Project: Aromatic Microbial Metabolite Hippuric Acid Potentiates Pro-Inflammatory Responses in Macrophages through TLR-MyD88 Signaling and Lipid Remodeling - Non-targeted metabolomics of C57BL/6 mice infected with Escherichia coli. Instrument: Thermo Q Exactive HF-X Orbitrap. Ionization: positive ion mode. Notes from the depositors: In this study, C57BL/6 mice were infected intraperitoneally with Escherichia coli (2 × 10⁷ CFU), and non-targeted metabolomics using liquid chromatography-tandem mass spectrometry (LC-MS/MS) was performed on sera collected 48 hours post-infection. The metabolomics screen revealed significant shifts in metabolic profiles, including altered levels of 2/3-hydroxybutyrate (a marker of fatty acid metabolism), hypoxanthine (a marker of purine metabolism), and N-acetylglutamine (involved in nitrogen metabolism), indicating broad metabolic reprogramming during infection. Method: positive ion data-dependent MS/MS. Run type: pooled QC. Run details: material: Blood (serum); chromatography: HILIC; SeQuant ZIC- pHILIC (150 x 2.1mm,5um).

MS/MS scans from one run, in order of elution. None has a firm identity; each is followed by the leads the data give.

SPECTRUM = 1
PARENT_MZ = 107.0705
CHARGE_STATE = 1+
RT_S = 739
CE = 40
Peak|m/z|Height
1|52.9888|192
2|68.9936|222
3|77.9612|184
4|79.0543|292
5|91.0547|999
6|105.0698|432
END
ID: Likely formula C4H10O3 ([M+H]+, ion C4H11O3+).

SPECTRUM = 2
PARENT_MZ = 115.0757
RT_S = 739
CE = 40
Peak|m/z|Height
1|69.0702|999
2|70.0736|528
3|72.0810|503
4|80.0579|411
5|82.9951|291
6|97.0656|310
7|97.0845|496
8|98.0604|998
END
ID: Likely formula C6H10O2 ([M+H]+, ion C6H11O2+). The spectrum may be mixed.

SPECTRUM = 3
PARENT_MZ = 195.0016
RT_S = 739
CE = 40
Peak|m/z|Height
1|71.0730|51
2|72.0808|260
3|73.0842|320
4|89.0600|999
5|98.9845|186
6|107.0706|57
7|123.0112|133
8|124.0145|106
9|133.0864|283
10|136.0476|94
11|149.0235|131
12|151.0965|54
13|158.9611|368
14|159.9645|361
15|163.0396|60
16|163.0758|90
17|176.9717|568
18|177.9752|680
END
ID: Composition CH10NO6P2+; not identified further. What was isolated is the M+1 isotope of that ion. The spectrum may be mixed.

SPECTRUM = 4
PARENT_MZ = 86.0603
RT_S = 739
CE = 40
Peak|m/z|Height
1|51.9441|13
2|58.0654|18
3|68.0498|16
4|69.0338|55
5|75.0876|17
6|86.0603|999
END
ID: Likely formula C4H7NO ([M+H]+, ion C4H8NO+).
Chance of each structure: Methacrylamide, C=C(C)C(N)=O as [M+H]+ (11%); gamma-Aminobutyric acid, NCCCC(=O)O as [M+H-H2O]+ (4%); none of these (85%)
Assigned peaks: 58.0654 = C3H8N+ (loss of CO); 68.0498 = C4H6N+ (loss of H2O); 69.0338 = C4H5O+ (loss of NH3); 86.0603 = precursor

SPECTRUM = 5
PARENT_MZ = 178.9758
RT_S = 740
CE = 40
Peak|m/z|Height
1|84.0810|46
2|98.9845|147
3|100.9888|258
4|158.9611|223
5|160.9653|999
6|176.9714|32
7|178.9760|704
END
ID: Likely inorganic or metal-containing ion.

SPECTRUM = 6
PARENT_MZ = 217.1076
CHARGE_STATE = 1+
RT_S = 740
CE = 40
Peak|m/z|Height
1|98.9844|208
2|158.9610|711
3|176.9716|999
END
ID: Likely inorganic or metal-containing ion. This scan alone may not settle the call.

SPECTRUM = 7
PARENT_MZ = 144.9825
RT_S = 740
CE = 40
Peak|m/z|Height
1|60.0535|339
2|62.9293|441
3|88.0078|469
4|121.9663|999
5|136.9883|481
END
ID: Likely inorganic or metal-containing ion.

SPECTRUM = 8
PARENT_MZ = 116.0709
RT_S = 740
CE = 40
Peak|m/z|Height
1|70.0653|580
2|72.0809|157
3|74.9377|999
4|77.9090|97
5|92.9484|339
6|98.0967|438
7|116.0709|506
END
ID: Composition C5H10NO2+; not identified further. May be an in-source fragment.
